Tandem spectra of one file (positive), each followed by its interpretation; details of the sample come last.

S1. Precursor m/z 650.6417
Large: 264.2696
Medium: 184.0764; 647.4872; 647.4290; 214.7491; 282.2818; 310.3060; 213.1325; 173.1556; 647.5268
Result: A weak lead: Cer 42:1;O2, C42H83NO3, [M+H]+. Some main peaks are unassigned, so the spectrum may be mixed. RT 10.1 min.

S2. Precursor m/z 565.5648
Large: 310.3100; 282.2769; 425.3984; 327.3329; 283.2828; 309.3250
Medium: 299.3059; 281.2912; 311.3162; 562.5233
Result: Composition C36H73N2O2+; not identified further. A better scan would help confirm this. Some main peaks are unassigned, so the spectrum may be mixed. RT 10.2 min.

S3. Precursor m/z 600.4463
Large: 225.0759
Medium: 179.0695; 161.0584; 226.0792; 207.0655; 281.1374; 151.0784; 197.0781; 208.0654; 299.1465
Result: Ion C33H62NO8+, likely [M+NH4]+ of C33H58O8; structure open. RT 10.3 min.
Peak assignments: 161.0584 = C10H9O2+; 179.0695 = C10H11O3+; 207.0655 = C11H11O4+; 225.0759 = C11H13O5+; 281.1374 = C15H21O5+; 299.1465 = C15H23O6+

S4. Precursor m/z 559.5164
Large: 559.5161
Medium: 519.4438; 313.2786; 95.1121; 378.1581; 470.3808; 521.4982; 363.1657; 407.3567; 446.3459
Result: Best ion formula, uncertain: C34H68N2NaO2+. This ion alone may not settle the call. RT 10.5 min.

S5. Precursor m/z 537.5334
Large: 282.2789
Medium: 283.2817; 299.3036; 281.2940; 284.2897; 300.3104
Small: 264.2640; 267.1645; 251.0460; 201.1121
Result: Best ion formula, uncertain: C34H69N2O2+. A better scan would help confirm this. RT 10.5 min.
Candidates for C34H68N2O2 [M+H]+, with the chance of each: N-[2-(hexadecanoylamino)ethyl]hexadecanamide, CCCCCCCCCCCCCCCC(=O)NCCNC(=O)CCCCCCCCCCCCCCC (24%); none of these (76%)
Peak assignments: 281.2940 = C18H37N2+; 282.2789 = C18H36NO+; 299.3036 = C18H39N2O+

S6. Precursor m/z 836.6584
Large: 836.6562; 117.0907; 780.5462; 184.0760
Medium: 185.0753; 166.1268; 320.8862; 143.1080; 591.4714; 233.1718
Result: No annotation. RT 10.5 min.

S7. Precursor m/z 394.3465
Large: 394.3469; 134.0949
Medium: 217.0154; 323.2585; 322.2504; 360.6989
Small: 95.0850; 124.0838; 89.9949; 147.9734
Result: Likely DODPA, CC(C)(C)CC(C)(C)c1ccc(Nc2ccc(C(C)(C)CC(C)(C)C)cc2)cc1 (C28H43N, [M+H]+). RT 10.6 min.

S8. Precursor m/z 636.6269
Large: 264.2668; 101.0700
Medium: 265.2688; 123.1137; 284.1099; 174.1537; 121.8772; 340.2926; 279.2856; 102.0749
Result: A weak lead: Cer 41:1;O2, C41H81NO3, [M+H]+. Some main peaks are unassigned, so the spectrum may be mixed. RT 10.6 min.

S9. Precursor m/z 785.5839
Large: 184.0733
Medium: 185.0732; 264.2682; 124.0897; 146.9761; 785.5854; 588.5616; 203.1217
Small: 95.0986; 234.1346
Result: Best ion formula, uncertain: C43H82N2O8P+. RT 10.7 min.
Peak assignments: 234.1346 = C10H20NO5+; 264.2682 = C18H34N+; 785.5854 = C43H82N2O8P+ (precursor)

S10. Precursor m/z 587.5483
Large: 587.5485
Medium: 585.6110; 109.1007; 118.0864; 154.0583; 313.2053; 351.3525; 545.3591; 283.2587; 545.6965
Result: Best ion formula, uncertain: C36H72N2NaO2+. This ion alone may not settle the call. RT 10.9 min.

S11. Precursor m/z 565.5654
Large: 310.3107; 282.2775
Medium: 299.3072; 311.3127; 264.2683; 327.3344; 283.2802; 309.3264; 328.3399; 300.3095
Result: Best ion formula, uncertain: C36H73N2O2+. RT 10.9 min.
Candidates for C36H72N2O2 [M+H]+, with the chance of each: N-[2-(hexadecanoylamino)ethyl]octadecanamide, CCCCCCCCCCCCCCCCCC(=O)NCCNC(=O)CCCCCCCCCCCCCCC (29%); N-[4-(hexadecanoylamino)butyl]hexadecanamide, CCCCCCCCCCCCCCCC(=O)NCCCCNC(=O)CCCCCCCCCCCCCCC (9%); none of these (62%)
Peak assignments: 264.2683 = C18H34N+; 282.2775 = C18H36NO+; 299.3072 = C18H39N2O+; 309.3264 = C20H41N2+; 310.3107 = C20H40NO+; 327.3344 = C20H43N2O+

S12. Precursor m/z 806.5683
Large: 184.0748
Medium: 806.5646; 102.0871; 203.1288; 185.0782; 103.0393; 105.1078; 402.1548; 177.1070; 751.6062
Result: Ion C46H81NO8P+, likely [M+H]+ of C46H80NO8P; structure open. Class: Glycerophospholipids. RT 11.2 min.
Peak assignments: 103.0393 = C4H7O3+; 203.1288 = C10H19O4+; 806.5646 = C46H81NO8P+ (precursor)

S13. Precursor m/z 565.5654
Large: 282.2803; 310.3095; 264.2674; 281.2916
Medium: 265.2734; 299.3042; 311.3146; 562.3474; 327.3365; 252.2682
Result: Best ion formula, uncertain: C36H73N2O2+. The call may need more than this one scan. RT 11.4 min.
Candidates for C36H72N2O2 [M+H]+, with the chance of each: N-[2-(hexadecanoylamino)ethyl]octadecanamide, CCCCCCCCCCCCCCCCCC(=O)NCCNC(=O)CCCCCCCCCCCCCCC (11%); CCCCCCCCCCCCCCCC(=O)NCCN(CC)C(=O)CCCCCCCCCCCCCCC (in silico) (5%); none of these (84%)
Peak assignments: 252.2682 = C17H34N+; 264.2674 = C18H34N+; 282.2803 = C18H36NO+; 299.3042 = C18H39N2O+; 310.3095 = C20H40NO+; 327.3365 = C20H43N2O+

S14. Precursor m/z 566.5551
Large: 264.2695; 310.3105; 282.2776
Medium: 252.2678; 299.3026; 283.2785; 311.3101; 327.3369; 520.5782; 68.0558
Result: Ranked ion formulas (unconfirmed): C36H72NO3+ 0.14. RT 11.6 min.

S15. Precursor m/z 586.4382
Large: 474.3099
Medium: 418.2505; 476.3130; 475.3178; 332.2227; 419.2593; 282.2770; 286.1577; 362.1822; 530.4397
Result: Ion C36H61NO3P+, likely [M+H]+ of C36H60NO3P; structure open. Class: Benzene and substituted derivatives. A better scan would help confirm this. RT 11.7 min.
Candidates for C36H60NO3P [M+H]+, with the chance of each: CCCCN(CCCC)P(=O)(Oc1ccc(C(C)(C)C)cc1C(C)(C)C)Oc1ccc(C(C)(C)C)cc1C(C)(C)C (in silico) (9%); CC(C)(C)c1cc(C(C)(C)C)c(OP(N)(=O)Oc2c(C(C)(C)C)cc(C(C)(C)C)cc2C(C)(C)C)c(C(C)(C)C)c1 (in silico) (3%); none of these (88%)
Peak assignments: 418.2505 = C24H37NO3P+; 474.3099 = C28H45NO3P+

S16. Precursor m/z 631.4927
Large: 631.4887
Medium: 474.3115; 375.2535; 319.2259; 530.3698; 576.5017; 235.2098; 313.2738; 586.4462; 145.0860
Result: Best ion formula, uncertain: C37H68NaO6+. This ion alone may not settle the call. RT 11.7 min.

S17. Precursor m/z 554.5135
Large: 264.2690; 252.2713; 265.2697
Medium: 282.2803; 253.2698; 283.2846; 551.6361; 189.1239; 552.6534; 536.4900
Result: Likely the lipid Cer 34:1;O3 (C34H67NO4, [M+H]+). RT 11.8 min.
Peak assignments: 264.2690 = C18H34N+; 282.2803 = C18H36NO+

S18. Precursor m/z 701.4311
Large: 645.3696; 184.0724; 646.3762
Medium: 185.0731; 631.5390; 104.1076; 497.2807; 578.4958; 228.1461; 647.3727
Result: Neutral losses: C4H8 to 645.3696. By mass alone: 104.1076 C5H14NO+. Commonly read as 104.1076 (choline), though other structures fit. RT 11.9 min.

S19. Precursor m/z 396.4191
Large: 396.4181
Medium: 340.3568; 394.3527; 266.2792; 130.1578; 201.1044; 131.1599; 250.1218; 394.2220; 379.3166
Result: Best ion formula, uncertain: C26H54NO+. Some main peaks are unassigned, so the spectrum may be mixed. RT 12.1 min.

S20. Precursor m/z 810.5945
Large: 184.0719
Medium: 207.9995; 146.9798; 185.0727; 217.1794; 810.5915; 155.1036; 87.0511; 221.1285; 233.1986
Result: A weak lead: PC 38:4, C46H84NO8P, [M+H]+. RT 12.3 min.
Peak assignments: 207.9995 = C5H7NO6P+; 217.1794 = C12H25O3+; 221.1285 = C10H22O3P+; 810.5915 = C46H85NO8P+ (precursor)

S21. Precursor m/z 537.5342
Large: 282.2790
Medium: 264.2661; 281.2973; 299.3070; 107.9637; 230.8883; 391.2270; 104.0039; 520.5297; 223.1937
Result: Best ion formula, uncertain: C34H69N2O2+. The call may need more than this one scan. RT 12.4 min.
Candidates for C34H68N2O2 [M+H]+, with the chance of each: N-[2-(hexadecanoylamino)ethyl]hexadecanamide, CCCCCCCCCCCCCCCC(=O)NCCNC(=O)CCCCCCCCCCCCCCC (48%); none of these (52%)
Peak assignments: 264.2661 = C18H34N+; 282.2790 = C18H36NO+; 299.3070 = C18H39N2O+

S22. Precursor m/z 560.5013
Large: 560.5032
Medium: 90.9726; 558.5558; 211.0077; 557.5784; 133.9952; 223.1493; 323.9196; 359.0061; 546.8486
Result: Composition C34H67NNaO3+; not identified further. This ion alone may not settle the call. RT 12.5 min.

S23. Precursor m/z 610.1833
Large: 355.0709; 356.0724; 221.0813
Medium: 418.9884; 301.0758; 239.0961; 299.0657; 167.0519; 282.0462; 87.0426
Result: By mass alone: 87.0426 C4H7O2+. RT 12.5 min.

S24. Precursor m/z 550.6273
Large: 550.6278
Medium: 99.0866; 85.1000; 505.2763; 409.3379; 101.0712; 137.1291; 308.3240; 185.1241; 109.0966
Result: Best ion formula, uncertain: C38H80N+. RT 12.6 min.

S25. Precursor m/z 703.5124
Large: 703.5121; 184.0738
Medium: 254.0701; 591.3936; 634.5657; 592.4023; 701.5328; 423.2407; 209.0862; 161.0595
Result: Not annotated. RT 12.7 min.

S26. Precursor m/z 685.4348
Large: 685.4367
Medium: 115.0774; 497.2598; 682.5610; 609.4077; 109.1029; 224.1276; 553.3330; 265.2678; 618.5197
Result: Best ion formula, uncertain: C42H63NaO4P+. This ion alone may not settle the call. RT 12.8 min.

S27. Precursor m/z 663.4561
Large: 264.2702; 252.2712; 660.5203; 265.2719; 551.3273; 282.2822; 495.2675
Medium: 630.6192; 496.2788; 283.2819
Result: Best ion formula, uncertain: C42H64O4P+. A better scan would help confirm this. Some main peaks are unassigned, so the spectrum may be mixed. RT 12.8 min.

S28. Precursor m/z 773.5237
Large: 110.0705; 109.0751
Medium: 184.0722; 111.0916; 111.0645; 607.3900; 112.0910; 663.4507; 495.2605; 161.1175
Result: By mass alone: 111.0916 C6H11N2+. RT 12.9 min.

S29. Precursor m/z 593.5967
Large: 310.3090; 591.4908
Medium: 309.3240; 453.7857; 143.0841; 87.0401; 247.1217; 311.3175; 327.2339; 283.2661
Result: Best ion formula, uncertain: C38H77N2O2+. Some main peaks are unassigned, so the spectrum may be mixed. RT 13.0 min.

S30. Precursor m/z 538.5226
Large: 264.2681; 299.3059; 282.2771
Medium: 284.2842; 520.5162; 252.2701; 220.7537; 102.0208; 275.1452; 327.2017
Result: Likely the lipid Cer 34:1;O2 (C34H67NO3, [M+H]+). RT 13.1 min.

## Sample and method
Organism listed for the study: Homo sapiens
Instrument: maXis
Preparation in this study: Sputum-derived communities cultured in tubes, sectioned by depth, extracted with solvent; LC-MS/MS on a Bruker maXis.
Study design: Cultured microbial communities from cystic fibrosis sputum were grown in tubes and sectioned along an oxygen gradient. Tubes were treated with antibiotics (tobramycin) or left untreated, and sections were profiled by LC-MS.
Material: sputum culture section
Data set: 3D WinCF Tubes
